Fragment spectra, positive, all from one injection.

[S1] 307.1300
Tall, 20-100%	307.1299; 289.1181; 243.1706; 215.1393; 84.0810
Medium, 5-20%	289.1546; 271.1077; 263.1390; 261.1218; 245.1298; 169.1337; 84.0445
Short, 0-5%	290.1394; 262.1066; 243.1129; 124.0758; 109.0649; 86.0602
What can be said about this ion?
Ion formula probably C15H19N2O5+. May be an in-source fragment. Estimated probability 0.77. RT = 2.6 min.
Fragment ions: m/z 307.1299 precursor; m/z 289.1181 C15H17N2O4+ (H2O lost); m/z 271.1077 C15H15N2O3+ (2 H2O lost); m/z 263.1390 C14H19N2O3+ (CO2 lost); m/z 262.1066 C14H16NO4+ (CH3NO lost); m/z 243.1129 C14H15N2O2+ (CH2O2 + H2O lost); m/z 124.0758 C7H10NO+ (C8H9NO4 lost); m/z 109.0649 C7H9O+ (C8H10N2O4 lost); m/z 86.0602 C4H8NO+; m/z 84.0810 C5H10N+; m/z 84.0445 C4H6NO+

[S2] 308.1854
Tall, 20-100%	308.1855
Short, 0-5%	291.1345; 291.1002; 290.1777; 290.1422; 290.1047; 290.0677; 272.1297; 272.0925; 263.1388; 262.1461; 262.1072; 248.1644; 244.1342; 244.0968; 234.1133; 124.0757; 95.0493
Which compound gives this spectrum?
Ion formula probably C17H26NO4+. This scan alone may not settle the call. RT = 2.3 min

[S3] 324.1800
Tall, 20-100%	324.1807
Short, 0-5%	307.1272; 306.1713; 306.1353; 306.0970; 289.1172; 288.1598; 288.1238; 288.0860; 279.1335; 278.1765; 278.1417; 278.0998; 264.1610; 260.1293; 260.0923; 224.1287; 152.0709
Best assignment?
Ion formula probably C17H26NO5+. This ion alone may not settle the call. RT = 2.3 min

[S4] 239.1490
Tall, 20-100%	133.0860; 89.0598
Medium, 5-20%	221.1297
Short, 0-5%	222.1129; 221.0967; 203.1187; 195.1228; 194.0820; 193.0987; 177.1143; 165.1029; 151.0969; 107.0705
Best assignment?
[M+H]+ of C10H22O6, probably pentaethylene glycol, OCCOCCOCCOCCOCCO. Likely class: Organooxygen compounds. Estimated probability 0.82. RT = 2.2 min.
Fragment ions: m/z 133.0860 C6H13O3+ (piece *CCOCCOCCO); m/z 89.0598 C4H9O2+ (piece *CCOCCO)
Possible structures for C10H22O6 [M+H]+ (probability): pentaethylene glycol, OCCOCCOCCOCCOCCO 0.82; other 0.18

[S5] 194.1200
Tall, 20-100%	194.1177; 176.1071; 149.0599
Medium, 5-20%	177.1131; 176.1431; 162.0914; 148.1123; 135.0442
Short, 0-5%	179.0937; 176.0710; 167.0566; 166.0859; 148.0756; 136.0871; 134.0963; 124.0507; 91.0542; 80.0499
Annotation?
Ion C11H16NO2+, likely [M+H]+ of C11H15NO2; structure open. Estimated probability 0.83. RT = 2.4 min.
Fragment ions: m/z 194.1177 precursor; m/z 176.1071 C11H14NO+ (H2O lost); m/z 166.0859 C9H12NO2+ (C2H4 lost); m/z 162.0914 C10H12NO+ (CH4O lost); m/z 149.0599 C9H9O2+ (C2H7N lost); m/z 148.1123 C10H14N+ (CH2O2 lost); m/z 135.0442 C8H7O2+ (C3H9N lost); m/z 91.0542 C7H7+ (C4H9NO2 lost)

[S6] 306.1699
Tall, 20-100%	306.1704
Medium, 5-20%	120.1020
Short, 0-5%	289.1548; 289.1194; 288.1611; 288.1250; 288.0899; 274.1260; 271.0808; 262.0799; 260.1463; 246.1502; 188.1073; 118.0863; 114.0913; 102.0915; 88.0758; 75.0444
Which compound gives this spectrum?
Composition C17H24NO4+; not identified further. This scan alone may not settle the call. Estimated probability 0.95. RT = 2.5 min.
Fragment ions: m/z 306.1704 precursor; m/z 188.1073 C12H14NO+ (C5H10O3 lost); m/z 120.1020 C5H14NO2+ (C12H10O2 lost); m/z 118.0863 C5H12NO2+ (C12H12O2 lost); m/z 114.0913 C6H12NO+ (C11H12O3 lost); m/z 102.0915 C5H12NO+; m/z 88.0758 C4H10NO+; m/z 75.0444 C3H7O2+

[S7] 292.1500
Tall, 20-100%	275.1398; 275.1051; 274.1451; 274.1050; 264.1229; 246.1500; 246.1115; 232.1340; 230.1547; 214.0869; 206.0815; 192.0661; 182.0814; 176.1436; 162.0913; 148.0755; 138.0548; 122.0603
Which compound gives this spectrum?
By mass alone: 138.0548 C7H8NO2+, 122.0603 C7H8NO+. No formula scored well. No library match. RT = 2.3 min

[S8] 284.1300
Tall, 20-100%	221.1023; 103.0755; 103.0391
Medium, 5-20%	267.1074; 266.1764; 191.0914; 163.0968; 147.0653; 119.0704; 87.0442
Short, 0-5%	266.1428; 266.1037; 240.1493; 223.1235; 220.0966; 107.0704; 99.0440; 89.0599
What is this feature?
By mass alone: 119.0704 C5H11O3+, 103.0755 C5H11O2+, 103.0391 C4H7O3+, 87.0442 C4H7O2+. No formula scored well. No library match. RT = 2.6 min

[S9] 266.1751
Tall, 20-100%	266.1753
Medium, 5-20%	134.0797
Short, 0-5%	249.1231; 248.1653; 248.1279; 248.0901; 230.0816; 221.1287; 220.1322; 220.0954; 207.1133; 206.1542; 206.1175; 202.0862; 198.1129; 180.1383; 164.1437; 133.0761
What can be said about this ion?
Ion formula probably C15H24NO3+. This scan alone may not settle the call. RT = 2.3 min

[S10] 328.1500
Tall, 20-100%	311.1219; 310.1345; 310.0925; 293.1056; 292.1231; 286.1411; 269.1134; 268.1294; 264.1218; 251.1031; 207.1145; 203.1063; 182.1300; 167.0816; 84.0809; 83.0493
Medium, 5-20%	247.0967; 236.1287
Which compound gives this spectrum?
Neutral losses: C2H4O2 to 268.1294. By mass alone: 167.0816 C8H11N2O2+, 84.0809 C5H10N+, 83.0493 C5H7O+. Often a marker: 84.0809 (lysine or pipecolate immonium); isomers are possible. No formula scored well. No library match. RT = 2.6 min

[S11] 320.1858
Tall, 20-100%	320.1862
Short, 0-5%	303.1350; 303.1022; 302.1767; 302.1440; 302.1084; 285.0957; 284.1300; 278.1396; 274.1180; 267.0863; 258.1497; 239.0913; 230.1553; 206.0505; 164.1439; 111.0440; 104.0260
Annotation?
Ion formula probably C18H26NO4+. This scan alone may not settle the call. RT = 2.3 min

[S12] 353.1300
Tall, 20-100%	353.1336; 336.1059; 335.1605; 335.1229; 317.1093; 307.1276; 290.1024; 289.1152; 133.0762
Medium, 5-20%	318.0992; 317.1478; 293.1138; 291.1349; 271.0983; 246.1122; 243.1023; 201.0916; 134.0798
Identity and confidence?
Likely metal adduct ion. Estimated probability 0.63. RT = 2.6 min

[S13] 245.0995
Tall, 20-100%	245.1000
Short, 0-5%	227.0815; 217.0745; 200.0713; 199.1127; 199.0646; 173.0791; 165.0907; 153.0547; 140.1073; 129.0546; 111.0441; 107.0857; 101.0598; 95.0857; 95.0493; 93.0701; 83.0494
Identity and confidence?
Ion C9H18NaO6+, likely [M+Na]+ of C9H18O6; structure open. This ion alone may not settle the call. Estimated probability 0.77. RT = 2.4 min.
Fragment ions: m/z 245.1000 precursor; m/z 173.0791 C6H14NaO4+ (C3H4O2 lost); m/z 153.0547 C8H9O3+ (CH9NaO3 lost); m/z 129.0546 C6H9O3+ (C3H9NaO3 lost); m/z 111.0441 C6H7O2+ (C3H11NaO4 lost); m/z 107.0857 C8H11+ (CH7NaO6 lost); m/z 101.0598 C5H9O2+ (C4H9NaO4 lost); m/z 95.0857 C7H11+ (C2H7NaO6 lost); m/z 95.0493 C6H7O+ (C3H11NaO5 lost); m/z 93.0701 C7H9+ (C2H9NaO6 lost); m/z 83.0494 C5H7O+ (C4H11NaO5 lost)

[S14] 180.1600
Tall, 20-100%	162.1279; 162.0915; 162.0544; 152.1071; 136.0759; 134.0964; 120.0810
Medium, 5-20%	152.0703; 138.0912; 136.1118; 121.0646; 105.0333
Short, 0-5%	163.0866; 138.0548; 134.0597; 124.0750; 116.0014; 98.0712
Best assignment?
By mass alone: 136.1118 C9H14N+. No formula scored well. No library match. RT = 2.6 min

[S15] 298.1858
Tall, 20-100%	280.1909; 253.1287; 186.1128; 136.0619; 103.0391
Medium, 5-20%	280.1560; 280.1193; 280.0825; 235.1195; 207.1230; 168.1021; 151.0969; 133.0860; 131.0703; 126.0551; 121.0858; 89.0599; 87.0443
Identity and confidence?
Composition C12H28NO7+; not identified further. Estimated probability 0.96. RT = 2.5 min.
Fragment ions: m/z 253.1287 C10H21O7+ (C2H7N lost); m/z 207.1230 C9H19O5+ (C3H9NO2 lost); m/z 186.1128 C9H16NO3+ (C3H12O4 lost); m/z 168.1021 C9H14NO2+ (C3H14O5 lost); m/z 151.0969 C6H15O4+ (C6H13NO3 lost); m/z 133.0860 C6H13O3+ (C6H15NO4 lost); m/z 131.0703 C6H11O3+ (C6H17NO4 lost); m/z 121.0858 C5H13O3+ (C7H15NO4 lost); m/z 103.0391 C4H7O3+ (C8H21NO4 lost); m/z 89.0599 C4H9O2+; m/z 87.0443 C4H7O2+

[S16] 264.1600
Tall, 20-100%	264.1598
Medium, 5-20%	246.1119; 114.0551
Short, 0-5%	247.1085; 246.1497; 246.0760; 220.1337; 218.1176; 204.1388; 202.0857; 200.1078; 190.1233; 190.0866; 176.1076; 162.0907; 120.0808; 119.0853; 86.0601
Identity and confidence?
Composition C15H22NO3+; not identified further. Estimated probability 0.95. RT = 2.4 min.
Fragment ions: m/z 264.1598 precursor; m/z 246.1497 C15H20NO2+ (H2O lost); m/z 220.1337 C13H18NO2+ (C2H4O lost); m/z 218.1176 C13H16NO2+ (C2H6O lost); m/z 204.1388 C13H18NO+ (C2H4O2 lost); m/z 202.0857 C12H12NO2+ (C3H10O lost); m/z 200.1078 C13H14NO+ (C2H8O2 lost); m/z 190.1233 C12H16NO+ (C3H6O2 lost); m/z 190.0866 C11H12NO2+ (C4H10O lost); m/z 176.1076 C11H14NO+ (C4H8O2 lost); m/z 162.0907 C10H12NO+ (C5H10O2 lost); m/z 120.0808 C8H10N+ (C7H12O3 lost); m/z 119.0853 C9H11+ (C6H11NO3 lost); m/z 114.0551 C5H8NO2+ (C10H14O lost); m/z 86.0601 C4H8NO+ (C11H14O2 lost)

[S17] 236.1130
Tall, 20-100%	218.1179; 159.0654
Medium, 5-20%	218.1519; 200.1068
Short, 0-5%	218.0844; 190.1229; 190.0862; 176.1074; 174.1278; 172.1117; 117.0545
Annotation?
[M+NH4]+ of C9H14O6, probably triacetin, CC(=O)OCC(COC(C)=O)OC(C)=O. Estimated probability 0.81. RT = 2.2 min.
Fragment ions: m/z 159.0654 C7H11O4+ (C2H7NO2 lost)
Possible structures for C9H14O6 [M+NH4]+ (probability): triacetin, CC(=O)OCC(COC(C)=O)OC(C)=O 0.81; 1,1-diacetyloxypropan-2-yl acetate, CC(=O)OC(C)C(OC(C)=O)OC(C)=O 0.04; other 0.15

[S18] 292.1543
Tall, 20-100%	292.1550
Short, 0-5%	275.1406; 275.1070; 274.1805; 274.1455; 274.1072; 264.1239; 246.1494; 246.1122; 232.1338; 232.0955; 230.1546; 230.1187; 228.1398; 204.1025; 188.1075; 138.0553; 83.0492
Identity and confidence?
Composition C16H22NO4+; not identified further. RT = 2.5 min

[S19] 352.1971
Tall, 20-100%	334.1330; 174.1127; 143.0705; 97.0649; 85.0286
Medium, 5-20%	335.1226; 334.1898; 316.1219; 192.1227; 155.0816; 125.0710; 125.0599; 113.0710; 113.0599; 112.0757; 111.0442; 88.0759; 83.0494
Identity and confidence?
Ion C15H30NO8+, likely [M+H]+ of C15H29NO8; structure open. Estimated probability 0.89. RT = 2.4 min.
Fragment ions: m/z 192.1227 C8H18NO4+ (C7H12O4 lost); m/z 174.1127 C8H16NO3+ (C7H14O5 lost); m/z 143.0705 C7H11O3+; m/z 125.0599 C7H9O2+; m/z 113.0599 C6H9O2+; m/z 112.0757 C6H10NO+; m/z 111.0442 C6H7O2+; m/z 97.0649 C6H9O+; m/z 88.0759 C4H10NO+; m/z 85.0286 C4H5O2+; m/z 83.0494 C5H7O+

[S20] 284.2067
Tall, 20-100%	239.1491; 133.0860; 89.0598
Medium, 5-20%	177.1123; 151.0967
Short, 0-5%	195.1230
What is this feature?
Tentatively 3,6,9,12,15-Pentaoxaheptadecan-1-ol, CCOCCOCCOCCOCCOCCO (C12H26O6, [M+NH4]+). Estimated probability 0.55. RT = 2.4 min.
Fragment ions: m/z 239.1491 C10H23O6+ (C2H7N lost); m/z 195.1230 C8H19O5+ (C4H11NO lost); m/z 151.0967 C6H15O4+ (C6H15NO2 lost); m/z 133.0860 C6H13O3+ (C6H17NO3 lost); m/z 89.0598 C4H9O2+ (C8H21NO4 lost)
Possible structures for C12H26O6 [M+NH4]+ (probability): 3,6,9,12,15-Pentaoxaheptadecan-1-ol, CCOCCOCCOCCOCCOCCO 0.55; other 0.45

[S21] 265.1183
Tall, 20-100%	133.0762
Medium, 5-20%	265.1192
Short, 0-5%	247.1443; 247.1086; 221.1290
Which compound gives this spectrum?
Ion formula probably C13H17N2O4+. This scan alone may not settle the call. Estimated probability 0.74. RT = 2.4 min.
Fragment ions: m/z 265.1192 precursor; m/z 247.1086 C13H15N2O3+ (H2O lost); m/z 133.0762 C8H9N2+ (C5H8O4 lost)

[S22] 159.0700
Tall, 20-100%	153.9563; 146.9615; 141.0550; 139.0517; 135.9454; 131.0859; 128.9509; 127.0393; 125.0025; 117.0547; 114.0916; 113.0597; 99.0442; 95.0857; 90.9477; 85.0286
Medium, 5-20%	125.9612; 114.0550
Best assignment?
Likely inorganic or metal-containing ion. This scan alone may not settle the call. Estimated probability 0.78. RT = 2.4 min

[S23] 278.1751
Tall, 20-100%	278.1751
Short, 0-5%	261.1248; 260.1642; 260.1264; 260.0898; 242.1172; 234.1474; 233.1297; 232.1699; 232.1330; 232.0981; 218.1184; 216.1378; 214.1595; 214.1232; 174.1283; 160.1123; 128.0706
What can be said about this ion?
Ion C16H24NO3+, likely [M+H]+ of C16H23NO3; structure open. Estimated probability 0.84. RT = 2.5 min.
Fragment ions: m/z 278.1751 precursor; m/z 260.1642 C16H22NO2+ (H2O lost); m/z 232.1699 C15H22NO+ (CH2O2 lost); m/z 232.1330 C14H18NO2+ (C2H6O lost); m/z 218.1184 C13H16NO2+ (C3H8O lost); m/z 216.1378 C14H18NO+ (C2H6O2 lost); m/z 214.1595 C15H20N+ (CH2O2 + H2O lost); m/z 214.1232 C14H16NO+ (C2H8O2 lost); m/z 174.1283 C12H16N+ (C4H8O3 lost); m/z 160.1123 C11H14N+ (C5H10O3 lost); m/z 128.0706 C6H10NO2+ (C10H14O lost)

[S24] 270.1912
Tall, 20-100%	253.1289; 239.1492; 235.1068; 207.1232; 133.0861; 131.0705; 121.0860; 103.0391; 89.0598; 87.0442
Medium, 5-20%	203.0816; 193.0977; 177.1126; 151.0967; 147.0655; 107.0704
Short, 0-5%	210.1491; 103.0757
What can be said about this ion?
Ion C11H28NO6+, likely [M+NH4]+ of C11H24O6; structure open. This scan alone may not settle the call. Estimated probability 0.72. RT = 2.4 min.
Fragment ions: m/z 239.1492 C10H23O6+ (CH5N lost); m/z 207.1232 C9H19O5+ (C2H9NO lost); m/z 177.1126 C8H17O4+ (C3H11NO2 lost); m/z 151.0967 C6H15O4+ (C5H13NO2 lost); m/z 147.0655 C6H11O4+ (C5H17NO2 lost); m/z 133.0861 C6H13O3+ (C5H15NO3 lost); m/z 131.0705 C6H11O3+ (C5H17NO3 lost); m/z 121.0860 C5H13O3+ (C6H15NO3 lost); m/z 107.0704 C4H11O3+ (C7H17NO3 lost); m/z 103.0757 C5H11O2+ (C6H17NO4 lost); m/z 103.0391 C4H7O3+ (C7H21NO3 lost); m/z 89.0598 C4H9O2+ (C7H19NO4 lost); m/z 87.0442 C4H7O2+ (C7H21NO4 lost)

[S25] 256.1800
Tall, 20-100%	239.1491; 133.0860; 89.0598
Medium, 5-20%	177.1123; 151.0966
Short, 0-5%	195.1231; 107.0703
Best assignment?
No formula scored well. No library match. RT = 2.3 min

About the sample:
Source given for the study: environmental samples
Mass spectrometer: Q Exactive
Setting: coral reef, Moorea
Extract: solid-phase extraction (PPL)
Material: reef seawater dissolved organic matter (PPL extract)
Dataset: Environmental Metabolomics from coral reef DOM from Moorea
